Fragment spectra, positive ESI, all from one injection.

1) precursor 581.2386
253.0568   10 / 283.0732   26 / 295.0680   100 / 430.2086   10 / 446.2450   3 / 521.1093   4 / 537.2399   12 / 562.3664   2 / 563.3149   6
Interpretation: Ion formula probably C33H33N4O6+. A better scan would help confirm this. Eluted at 191 s.
Fragment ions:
  253.0568 C9H9N4O5+
  295.0680 C11H11N4O6+

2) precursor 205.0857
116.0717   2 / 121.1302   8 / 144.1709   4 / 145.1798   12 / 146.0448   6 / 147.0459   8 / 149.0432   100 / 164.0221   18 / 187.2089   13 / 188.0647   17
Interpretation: Ion formula probably C12H13O3+. A better scan would help confirm this. Some main peaks are unassigned, so the spectrum may be mixed. Eluted at 206 s.

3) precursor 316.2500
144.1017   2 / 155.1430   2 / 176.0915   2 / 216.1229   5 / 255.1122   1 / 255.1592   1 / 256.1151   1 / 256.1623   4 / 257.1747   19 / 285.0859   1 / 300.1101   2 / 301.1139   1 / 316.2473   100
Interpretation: Low-mass fragments fit 155.1430 C10H19O+, 144.1017 C7H14NO2+. Eluted at 191 s.

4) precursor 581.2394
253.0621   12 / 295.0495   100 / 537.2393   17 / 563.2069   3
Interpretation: Ion formula probably C33H33N4O6+. A better scan would help confirm this. Eluted at 167 s.

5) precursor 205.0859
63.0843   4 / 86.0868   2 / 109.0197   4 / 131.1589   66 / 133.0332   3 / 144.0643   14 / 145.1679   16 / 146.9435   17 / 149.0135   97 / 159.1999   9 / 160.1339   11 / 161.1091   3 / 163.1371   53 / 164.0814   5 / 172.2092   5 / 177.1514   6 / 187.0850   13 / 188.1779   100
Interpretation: Ion formula probably C12H13O3+. A better scan would help confirm this. Some main peaks are unassigned, so the spectrum may be mixed. Eluted at 170 s.

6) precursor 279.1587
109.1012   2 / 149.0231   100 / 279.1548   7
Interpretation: [M+H]+ of C16H22O4; a weak lead is Dibutyl phthalate, CCCCOC(=O)c1ccccc1C(=O)OCCCC or something close to it. Likely class: Benzene and substituted derivatives. Eluted at 173 s.
Fragment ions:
  149.0231 C8H5O3+
Ranked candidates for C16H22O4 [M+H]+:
  52% Dibutyl phthalate, CCCCOC(=O)c1ccccc1C(=O)OCCCC
  7% Diisobutyl phthalate, CC(C)COC(=O)c1ccccc1C(=O)OCC(C)C
  5% MEHP, CCCCC(CC)COC(=O)c1ccccc1C(=O)O
  36% other

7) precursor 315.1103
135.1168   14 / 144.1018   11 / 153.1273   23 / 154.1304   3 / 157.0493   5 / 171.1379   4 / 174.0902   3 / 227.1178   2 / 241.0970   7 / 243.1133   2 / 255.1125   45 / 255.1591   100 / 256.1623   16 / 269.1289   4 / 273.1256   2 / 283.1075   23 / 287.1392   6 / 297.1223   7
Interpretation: Low-mass fragments fit 153.1273 C10H17O+, 144.1018 C7H14NO2+, 135.1168 C10H15+. Eluted at 177 s.

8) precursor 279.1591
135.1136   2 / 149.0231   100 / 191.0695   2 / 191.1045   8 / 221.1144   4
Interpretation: [M+H]+ of C16H22O4; a weak lead is Dibutyl phthalate, CCCCOC(=O)c1ccccc1C(=O)OCCCC or something close to it. Likely class: Benzene and substituted derivatives. Eluted at 164 s.
Fragment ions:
  149.0231 C8H5O3+
Ranked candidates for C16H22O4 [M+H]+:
  51% Dibutyl phthalate, CCCCOC(=O)c1ccccc1C(=O)OCCCC
  7% Diisobutyl phthalate, CC(C)COC(=O)c1ccccc1C(=O)OCC(C)C
  5% MEHP, CCCCC(CC)COC(=O)c1ccccc1C(=O)O
  37% other

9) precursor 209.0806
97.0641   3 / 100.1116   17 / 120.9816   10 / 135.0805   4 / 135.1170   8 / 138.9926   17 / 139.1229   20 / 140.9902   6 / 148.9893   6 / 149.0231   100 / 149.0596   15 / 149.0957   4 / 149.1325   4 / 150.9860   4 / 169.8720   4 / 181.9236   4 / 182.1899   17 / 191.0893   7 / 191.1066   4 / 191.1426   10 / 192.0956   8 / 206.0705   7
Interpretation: Ion formula probably C11H13O4+. Eluted at 200 s.
Fragment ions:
  135.0805 C9H11O+
  149.0231 C8H5O3+
  149.0596 C9H9O2+

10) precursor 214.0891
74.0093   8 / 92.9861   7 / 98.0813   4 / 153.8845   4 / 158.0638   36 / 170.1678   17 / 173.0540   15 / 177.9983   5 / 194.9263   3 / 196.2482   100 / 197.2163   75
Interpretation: Ion formula probably C10H16NO2S+. Some main peaks are unassigned, so the spectrum may be mixed. Eluted at 198 s.

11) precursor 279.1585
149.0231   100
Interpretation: Likely formula C16H22O4 ([M+H]+, ion C16H23O4+). Likely class: Benzene and substituted derivatives. Eluted at 185 s.
Fragment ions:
  149.0231 C8H5O3+
Ranked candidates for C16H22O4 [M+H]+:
  27% Dibutyl phthalate, CCCCOC(=O)c1ccccc1C(=O)OCCCC
  6% Diisobutyl phthalate, CC(C)COC(=O)c1ccccc1C(=O)OCC(C)C
  6% Octyl hydrogen phthalate, CCCCCCCCOC(=O)c1ccccc1C(=O)O
  61% other

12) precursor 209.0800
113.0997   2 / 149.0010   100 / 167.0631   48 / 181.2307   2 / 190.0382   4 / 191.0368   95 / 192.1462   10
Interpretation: Ion formula probably C11H13O4+. A better scan would help confirm this. Some main peaks are unassigned, so the spectrum may be mixed. Eluted at 183 s.

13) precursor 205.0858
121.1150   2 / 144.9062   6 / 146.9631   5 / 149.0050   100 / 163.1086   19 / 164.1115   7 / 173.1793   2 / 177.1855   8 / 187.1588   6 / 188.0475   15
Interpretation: Ion formula probably C12H13O3+. A better scan would help confirm this. Some main peaks are unassigned, so the spectrum may be mixed. Eluted at 177 s.

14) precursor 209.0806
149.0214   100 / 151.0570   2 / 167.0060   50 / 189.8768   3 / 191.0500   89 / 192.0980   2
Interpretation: Ion formula probably C11H13O4+. A better scan would help confirm this. Some main peaks are unassigned, so the spectrum may be mixed. Eluted at 201 s.

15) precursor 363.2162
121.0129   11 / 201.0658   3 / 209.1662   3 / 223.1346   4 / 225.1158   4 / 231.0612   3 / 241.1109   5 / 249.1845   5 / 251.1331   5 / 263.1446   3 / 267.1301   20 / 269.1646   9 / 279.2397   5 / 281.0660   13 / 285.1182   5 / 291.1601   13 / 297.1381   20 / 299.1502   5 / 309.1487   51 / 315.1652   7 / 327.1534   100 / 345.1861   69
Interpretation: Composition C21H31O5+; not identified further. A better scan would help confirm this. Some main peaks are unassigned, so the spectrum may be mixed. Eluted at 179 s.

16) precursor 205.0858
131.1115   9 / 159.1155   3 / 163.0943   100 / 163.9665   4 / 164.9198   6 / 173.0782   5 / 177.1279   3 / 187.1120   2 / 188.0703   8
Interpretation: Ion formula probably C12H13O3+. A better scan would help confirm this. Some main peaks are unassigned, so the spectrum may be mixed. Eluted at 176 s.

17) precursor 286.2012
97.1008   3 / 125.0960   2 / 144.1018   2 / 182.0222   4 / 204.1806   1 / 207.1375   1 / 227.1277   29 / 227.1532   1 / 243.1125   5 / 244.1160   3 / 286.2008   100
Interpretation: Formula candidates: C15H28NO4+ (57% of fragment height). Precursor loses C3H9N to 227.1277. Low-mass fragments fit 144.1018 C7H14NO2+, 125.0960 C8H13O+, 97.1008 C7H13+. Eluted at 170 s.

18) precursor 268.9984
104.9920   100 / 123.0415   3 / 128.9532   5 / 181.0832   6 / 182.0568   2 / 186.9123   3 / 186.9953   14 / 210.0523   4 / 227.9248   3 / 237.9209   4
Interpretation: Probably not a sample metabolite as such: salt cluster ion, C6H9O6Na4+. Eluted at 164 s.

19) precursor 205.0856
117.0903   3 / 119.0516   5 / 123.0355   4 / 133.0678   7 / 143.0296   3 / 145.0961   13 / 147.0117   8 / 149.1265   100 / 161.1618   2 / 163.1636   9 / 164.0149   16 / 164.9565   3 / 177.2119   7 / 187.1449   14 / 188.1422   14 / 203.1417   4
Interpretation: Ion formula probably C12H13O3+. A better scan would help confirm this. Some main peaks are unassigned, so the spectrum may be mixed. Eluted at 187 s.

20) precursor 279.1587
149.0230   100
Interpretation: Likely formula C16H22O4 ([M+H]+, ion C16H23O4+). Likely class: Benzene and substituted derivatives. Eluted at 204 s.
Fragment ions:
  149.0230 C8H5O3+
Ranked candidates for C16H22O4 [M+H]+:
  30% Dibutyl phthalate, CCCCOC(=O)c1ccccc1C(=O)OCCCC
  6% Diisobutyl phthalate, CC(C)COC(=O)c1ccccc1C(=O)OCC(C)C
  64% other

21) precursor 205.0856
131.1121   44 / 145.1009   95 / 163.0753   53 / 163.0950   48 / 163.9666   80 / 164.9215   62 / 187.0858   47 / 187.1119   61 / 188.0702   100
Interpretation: Ion formula probably C12H13O3+. A better scan would help confirm this. Eluted at 186 s.

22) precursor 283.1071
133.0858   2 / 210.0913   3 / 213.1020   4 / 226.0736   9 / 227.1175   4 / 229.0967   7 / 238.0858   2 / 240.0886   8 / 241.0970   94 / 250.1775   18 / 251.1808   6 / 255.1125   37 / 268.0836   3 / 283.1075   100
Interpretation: Ion formula probably C16H15N2O3+. A better scan would help confirm this. Eluted at 192 s.
Fragment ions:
  227.1175 C14H15N2O+
  229.0967 C13H13N2O2+
  241.0970 C14H13N2O2+
  255.1125 C15H15N2O2+
  283.1075 precursor

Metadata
Species: Homo sapiens
Instrument: LTQ Velos ETD
Clinical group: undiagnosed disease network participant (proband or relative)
Method: LC-MS/MS lipidomics, positive mode
Material: blood plasma
Study: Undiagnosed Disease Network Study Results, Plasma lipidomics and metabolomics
